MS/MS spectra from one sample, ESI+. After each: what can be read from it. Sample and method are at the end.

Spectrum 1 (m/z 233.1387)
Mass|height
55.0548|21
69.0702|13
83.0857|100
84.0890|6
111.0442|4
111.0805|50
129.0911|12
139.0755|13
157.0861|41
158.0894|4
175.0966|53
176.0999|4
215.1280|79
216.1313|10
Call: Fragments: 215.1280 C11H19O4+, 175.0966 C8H15O4+, 111.0805 C7H11O+, 83.0857 C6H11+. [M+H]+ of C11H20O5; a weak lead is 8-(3-hydroxypropoxy)-8-oxooctanoic acid, O=C(O)CCCCCCC(=O)OCCCO or something close to it. (p = 0.52). Retention 2.9 min.
Candidates for C11H20O5 [M+H]+, with the chance of each: 8-(3-hydroxypropoxy)-8-oxooctanoic acid, O=C(O)CCCCCCC(=O)OCCCO, p=0.38; CC(O)COC(=O)CCCCCCC(=O)O (in silico), p=0.04; not listed, p=0.58

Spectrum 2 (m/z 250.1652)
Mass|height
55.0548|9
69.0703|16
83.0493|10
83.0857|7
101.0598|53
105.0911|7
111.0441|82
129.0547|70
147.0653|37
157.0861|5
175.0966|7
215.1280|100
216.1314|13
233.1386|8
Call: [M+NH4]+ of C11H20O5; best candidate, uncertain: neopentyl glycol adipate, CC(C)(CO)COC(=O)CCCCC(=O)O. (p = 0.64). Retention 2.9 min.
Candidates for C11H20O5 [M+NH4]+, with the chance of each: neopentyl glycol adipate, CC(C)(CO)COC(=O)CCCCC(=O)O, p=0.64; 6-(2-hydroxypentoxy)-6-oxohexanoic acid, CCCC(O)COC(=O)CCCCC(=O)O, p=0.04; 6-(3-hydroxypentoxy)-6-oxohexanoic acid, CCC(O)CCOC(=O)CCCCC(=O)O, p=0.04; 6-(5-hydroxypentoxy)-6-oxohexanoic acid, O=C(O)CCCCC(=O)OCCCCCO, p=0.03; not listed, p=0.25

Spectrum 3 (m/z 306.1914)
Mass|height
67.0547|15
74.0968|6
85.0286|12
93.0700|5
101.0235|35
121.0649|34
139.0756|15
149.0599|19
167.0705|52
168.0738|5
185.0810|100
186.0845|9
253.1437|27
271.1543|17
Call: Main product ions: 271.1543 C14H23O5+, 253.1437 C14H21O4+, 167.0705 C9H11O3+, 149.0599 C9H9O2+, 121.0649 C8H9O+, 101.0235 C4H5O3+. Likely formula C14H24O6 ([M+NH4]+, ion C14H28NO6+). (p = 0.93). Retention 2.9 min.

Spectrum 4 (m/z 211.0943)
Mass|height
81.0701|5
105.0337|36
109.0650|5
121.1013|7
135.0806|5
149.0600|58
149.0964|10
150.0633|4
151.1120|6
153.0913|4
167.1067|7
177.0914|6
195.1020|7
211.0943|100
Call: Ion formula C9H16NaO4+; adduct and structure open. Another ion of the same compound would help confirm this. Retention 2.9 min.

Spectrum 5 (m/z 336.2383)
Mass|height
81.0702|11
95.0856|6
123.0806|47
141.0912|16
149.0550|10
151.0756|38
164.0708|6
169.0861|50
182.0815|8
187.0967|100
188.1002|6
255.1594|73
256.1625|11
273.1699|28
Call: Likely formula C16H30O6 ([M+NH4]+, ion C16H34NO6+). (p = 0.83). Retention 2.9 min.

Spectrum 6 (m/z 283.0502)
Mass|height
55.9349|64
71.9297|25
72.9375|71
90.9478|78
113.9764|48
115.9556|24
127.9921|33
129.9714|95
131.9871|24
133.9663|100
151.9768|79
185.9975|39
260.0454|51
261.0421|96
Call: Reads as inorganic or metal-containing ion. (p = 0.80). Retention 2.9 min.

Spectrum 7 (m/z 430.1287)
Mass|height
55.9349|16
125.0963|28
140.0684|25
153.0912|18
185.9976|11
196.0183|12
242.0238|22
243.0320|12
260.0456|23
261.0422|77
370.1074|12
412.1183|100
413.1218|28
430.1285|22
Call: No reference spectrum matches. No confident formula. Losses from the precursor: H2O to 412.1183, C2H4O2 to 370.1074. By mass alone: 125.0963 C8H13O+. Retention 2.9 min.

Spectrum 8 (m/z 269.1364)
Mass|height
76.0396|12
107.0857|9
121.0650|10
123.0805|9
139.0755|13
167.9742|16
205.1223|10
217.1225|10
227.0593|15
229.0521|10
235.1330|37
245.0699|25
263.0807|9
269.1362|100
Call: Ion formula C12H22NaO5+; adduct and structure open. Another ion of the same compound would help confirm this. Much of the strong signal is not assigned to this ion. Retention 3.0 min.

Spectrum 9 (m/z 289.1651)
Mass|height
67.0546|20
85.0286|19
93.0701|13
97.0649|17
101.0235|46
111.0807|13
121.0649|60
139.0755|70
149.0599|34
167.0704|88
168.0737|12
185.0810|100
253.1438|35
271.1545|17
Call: Fragments: 185.0810 C9H13O4+, 139.0755 C8H11O2+. Likely formula C14H24O6 ([M+H]+, ion C14H25O6+). (p = 0.70). Retention 3.0 min.

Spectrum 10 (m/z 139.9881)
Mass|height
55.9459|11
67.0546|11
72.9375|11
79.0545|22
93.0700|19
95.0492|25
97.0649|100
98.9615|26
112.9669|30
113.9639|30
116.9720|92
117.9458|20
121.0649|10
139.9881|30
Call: Reads as inorganic or metal-containing ion. A better scan would help confirm this. (p = 0.78). Retention 3.0 min.

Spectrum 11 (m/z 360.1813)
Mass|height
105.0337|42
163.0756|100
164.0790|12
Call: Peaks explained: 163.0756 C10H11O2+, 105.0337 C7H5O+. [M+NH4]+ of C20H22O5; best candidate, uncertain: Di(propylene glycol) dibenzoate, CC(COCC(C)OC(=O)c1ccccc1)OC(=O)c1ccccc1. Likely class: Benzene and substituted derivatives. (p = 0.62). Retention 3.0 min.
Candidates for C20H22O5 [M+NH4]+, with the chance of each: Di(propylene glycol) dibenzoate, CC(COCC(C)OC(=O)c1ccccc1)OC(=O)c1ccccc1, p=0.62; 2-(2-benzoyloxypropoxy)propyl benzoate, CC(COC(=O)c1ccccc1)OCC(C)OC(=O)c1ccccc1, p=0.14; 2-(1-benzoyloxypropan-2-yloxy)propyl benzoate, CC(COC(=O)c1ccccc1)OC(C)COC(=O)c1ccccc1, p=0.06; 3-(3-benzoyloxypropoxy)propyl benzoate, O=C(OCCCOCCCOC(=O)c1ccccc1)c1ccccc1, p=0.04; not listed, p=0.14

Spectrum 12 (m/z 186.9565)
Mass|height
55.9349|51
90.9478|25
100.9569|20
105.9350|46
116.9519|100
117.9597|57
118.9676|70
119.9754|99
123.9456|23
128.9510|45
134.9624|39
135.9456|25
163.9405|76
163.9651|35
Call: Reads as inorganic or metal-containing ion. (p = 0.80). Retention 3.0 min.

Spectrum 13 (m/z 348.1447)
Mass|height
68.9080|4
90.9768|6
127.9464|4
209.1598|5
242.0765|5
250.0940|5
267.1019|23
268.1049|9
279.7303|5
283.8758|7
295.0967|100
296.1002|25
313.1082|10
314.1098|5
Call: Likely formula C18H18O6 ([M+NH4]+, ion C18H22NO6+). A better scan would help confirm this. (p = 0.92). Retention 3.0 min.
Candidates for C18H18O6 [M+NH4]+, with the chance of each: O=C(O)CCc1ccc(O)c(-c2cc(CCC(=O)O)ccc2O)c1, p=0.19; 2,2-bis(3-hydroxyphenyl)hexanedioic acid, O=C(O)CCCC(C(=O)O)(c1cccc(O)c1)c1cccc(O)c1, p=0.04; not listed, p=0.77

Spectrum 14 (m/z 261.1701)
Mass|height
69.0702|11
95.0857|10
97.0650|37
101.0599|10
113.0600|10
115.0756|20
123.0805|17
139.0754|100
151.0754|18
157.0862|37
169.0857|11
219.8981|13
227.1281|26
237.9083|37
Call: Ion formula probably C13H25O5+. Another ion of the same compound would help confirm this. (p = 0.67). Retention 3.0 min.

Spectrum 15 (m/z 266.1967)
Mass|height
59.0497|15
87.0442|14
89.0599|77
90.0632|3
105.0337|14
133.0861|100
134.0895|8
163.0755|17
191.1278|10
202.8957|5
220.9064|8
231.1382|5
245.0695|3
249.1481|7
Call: Likely formula C12H24O5 ([M+NH4]+, ion C12H28NO5+). (p = 0.86). Retention 3.0 min.
Candidates for C12H24O5 [M+NH4]+, with the chance of each: CC1COCCOCCOCCOC(C)CO1 (in silico), p=0.06; 3-methyl-1,4,7,10,13-pentaoxacyclohexadecane, CC1COCCCOCCOCCOCCO1, p=0.05; 1,4,7,10,14-pentaoxacycloheptadecane, C1COCCCOCCOCCOCCOC1, p=0.04; not listed, p=0.85

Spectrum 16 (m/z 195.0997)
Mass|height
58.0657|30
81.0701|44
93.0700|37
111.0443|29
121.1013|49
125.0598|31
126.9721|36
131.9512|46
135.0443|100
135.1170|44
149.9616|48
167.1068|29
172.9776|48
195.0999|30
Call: Ion formula probably C9H16NaO3+. A better scan would help confirm this. Retention 3.0 min.

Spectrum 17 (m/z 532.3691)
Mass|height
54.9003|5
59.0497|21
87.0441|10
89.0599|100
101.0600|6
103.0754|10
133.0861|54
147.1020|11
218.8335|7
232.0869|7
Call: Peaks explained: 133.0861 C6H13O3+, 89.0599 C4H9O2+. Likely formula C24H50O11 ([M+NH4]+, ion C24H54NO11+). (p = 0.89). Retention 3.1 min.
Candidates for C24H50O11 [M+NH4]+, with the chance of each: COCCOCCOCCOCCOCCOCCOCCOCCOCCOCCOC(C)C, p=0.17; not listed, p=0.83

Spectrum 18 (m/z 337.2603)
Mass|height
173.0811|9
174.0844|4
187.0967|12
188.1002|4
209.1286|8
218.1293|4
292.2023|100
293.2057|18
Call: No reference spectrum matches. Ranked ion formulas (unconfirmed): C18H33N4O2+ (50% of fragment height). Losses from the precursor: C2H7N to 292.2023. Retention 3.1 min.

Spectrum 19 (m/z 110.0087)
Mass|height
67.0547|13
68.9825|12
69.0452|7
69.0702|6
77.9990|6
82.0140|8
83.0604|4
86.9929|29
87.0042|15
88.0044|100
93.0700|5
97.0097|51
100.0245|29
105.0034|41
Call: Probably not a sample metabolite as such: magnesium adduct ion, MgC3H4NO2+. A better scan would help confirm this. (p = 0.87). Retention 3.1 min.

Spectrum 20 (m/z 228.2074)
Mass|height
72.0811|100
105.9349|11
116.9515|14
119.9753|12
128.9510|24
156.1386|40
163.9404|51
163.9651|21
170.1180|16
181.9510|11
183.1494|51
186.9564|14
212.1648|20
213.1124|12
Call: Ion formula probably C12H26N3O+. This spectrum alone may not be enough to confirm it. Much of the strong signal is not assigned to this ion. Retention 3.1 min.

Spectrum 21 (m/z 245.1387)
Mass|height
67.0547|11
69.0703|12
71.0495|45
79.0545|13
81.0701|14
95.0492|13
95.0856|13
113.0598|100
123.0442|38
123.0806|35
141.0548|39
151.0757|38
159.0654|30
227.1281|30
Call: Likely formula C12H20O5 ([M+H]+, ion C12H21O5+). (p = 0.87). Retention 3.1 min.

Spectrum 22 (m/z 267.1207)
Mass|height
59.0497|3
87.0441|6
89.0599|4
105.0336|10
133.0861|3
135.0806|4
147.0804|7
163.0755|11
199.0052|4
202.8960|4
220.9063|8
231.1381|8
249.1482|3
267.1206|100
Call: Ion formula probably C12H20NaO5+. Another ion of the same compound would help confirm this. (p = 0.70). Retention 3.1 min.

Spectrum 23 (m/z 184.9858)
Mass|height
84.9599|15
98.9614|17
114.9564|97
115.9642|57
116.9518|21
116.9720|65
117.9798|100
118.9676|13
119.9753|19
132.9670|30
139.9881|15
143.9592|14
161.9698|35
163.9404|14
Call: Reads as inorganic or metal-containing ion. (p = 0.80). Retention 3.1 min.

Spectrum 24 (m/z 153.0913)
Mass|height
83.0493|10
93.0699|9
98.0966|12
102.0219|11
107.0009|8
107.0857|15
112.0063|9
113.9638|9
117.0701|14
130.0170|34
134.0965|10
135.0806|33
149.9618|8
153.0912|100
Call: Likely formula C9H12O2 ([M+H]+, ion C9H13O2+). Retention 3.1 min.

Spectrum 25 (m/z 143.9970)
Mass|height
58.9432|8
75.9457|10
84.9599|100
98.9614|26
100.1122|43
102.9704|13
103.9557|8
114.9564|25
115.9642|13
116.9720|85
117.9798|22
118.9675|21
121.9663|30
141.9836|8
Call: Reads as inorganic or metal-containing ion. (p = 0.80). Retention 3.1 min.

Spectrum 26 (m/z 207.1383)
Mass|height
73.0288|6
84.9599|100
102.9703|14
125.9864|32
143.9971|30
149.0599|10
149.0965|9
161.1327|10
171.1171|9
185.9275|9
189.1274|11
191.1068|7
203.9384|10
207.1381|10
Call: Ion formula probably C13H19O2+. This spectrum alone may not be enough to confirm it. Much of the strong signal is not assigned to this ion. Retention 3.1 min.

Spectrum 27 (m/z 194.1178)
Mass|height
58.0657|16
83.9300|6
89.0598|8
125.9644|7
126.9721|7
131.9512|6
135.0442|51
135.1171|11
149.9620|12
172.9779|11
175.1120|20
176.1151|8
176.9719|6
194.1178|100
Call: Fragments: 135.1171 C10H15+, 135.0442 C8H7O2+, 58.0657 C3H8N+. Likely formula C11H15NO2 ([M+H]+, ion C11H16NO2+). (p = 0.80). Retention 3.2 min.

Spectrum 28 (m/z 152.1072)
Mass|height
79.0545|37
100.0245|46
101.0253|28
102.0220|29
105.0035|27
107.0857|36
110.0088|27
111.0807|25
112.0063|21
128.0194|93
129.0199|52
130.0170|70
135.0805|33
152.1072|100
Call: Ion formula probably C9H14NO+. This spectrum alone may not be enough to confirm it. Much of the strong signal is not assigned to this ion. Retention 3.2 min.

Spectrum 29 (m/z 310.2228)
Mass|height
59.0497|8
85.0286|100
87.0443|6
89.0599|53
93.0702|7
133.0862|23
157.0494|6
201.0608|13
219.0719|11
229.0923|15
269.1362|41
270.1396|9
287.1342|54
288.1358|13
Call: Likely formula C14H28O6 ([M+NH4]+, ion C14H32NO6+). A better scan would help confirm this. (p = 0.80). Retention 3.2 min.

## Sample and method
Organism: Mus musculus
Instrument: Q Exactive
Method: C18 positive mode DDA Q Exactive
Material: serum
Study: Maternal Infant Mouse Antibiotics
